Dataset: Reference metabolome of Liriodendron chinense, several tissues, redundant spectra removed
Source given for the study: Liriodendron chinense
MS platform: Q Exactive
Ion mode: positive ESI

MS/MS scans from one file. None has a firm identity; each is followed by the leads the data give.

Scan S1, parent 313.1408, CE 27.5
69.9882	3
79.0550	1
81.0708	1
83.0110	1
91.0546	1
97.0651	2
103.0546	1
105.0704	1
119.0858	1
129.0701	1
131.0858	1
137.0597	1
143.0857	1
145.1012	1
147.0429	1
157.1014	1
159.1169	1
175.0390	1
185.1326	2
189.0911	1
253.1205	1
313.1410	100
Ion C17H22NaO4+, likely [M+Na]+ of C17H22O4; structure open. Confidence 0.80.
Structure candidates for C17H22O4 [M+Na]+, most likely first: CC(=O)OC1C2CC(C)(C)CC2=C(C=O)C2(C=O)CC12C 0.31; C=C(C(=O)O)C1C=C2C(C)=CCCC2(C)C(OC(C)=O)C1 0.25; CC(=O)OC1C2C=C(C=O)C3(C=O)CC3(C)C2CC1(C)C 0.03; not listed 0.41
Assigned peaks: 79.0550: C6H7+; 81.0708: C6H9+; 83.0110: C2H4NaO2+; 91.0546: C7H7+; 97.0651: C6H9O+; 103.0546: C8H7+; 105.0704: C8H9+; 119.0858: C9H11+; 129.0701: C10H9+; 131.0858: C10H11+; 137.0597: C8H9O2+; 143.0857: C11H11+; 145.1012: C11H13+; 157.1014: C12H13+; 159.1169: C12H15+; 175.0390: C10H7O3+; 185.1326: C14H17+; 189.0911: C12H13O2+; 253.1205: C15H18NaO2+ loss of C2H4O2; 313.1410: C17H22NaO4+ precursor

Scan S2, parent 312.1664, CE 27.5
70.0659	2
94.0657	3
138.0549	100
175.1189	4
Fragments with one fitting formula: 138.0549 C7H8NO2+.

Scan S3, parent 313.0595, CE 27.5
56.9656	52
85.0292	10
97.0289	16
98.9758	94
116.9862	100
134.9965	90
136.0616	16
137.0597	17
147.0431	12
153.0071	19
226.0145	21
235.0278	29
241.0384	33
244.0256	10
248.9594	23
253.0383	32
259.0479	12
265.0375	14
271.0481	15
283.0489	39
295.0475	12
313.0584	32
Neutral losses: CH2O to 283.0489, C2H2O to 271.0481, C2H4O2 to 253.0383. Fragments with one fitting formula: 137.0597 C8H9O2+, 97.0289 C5H5O2+.
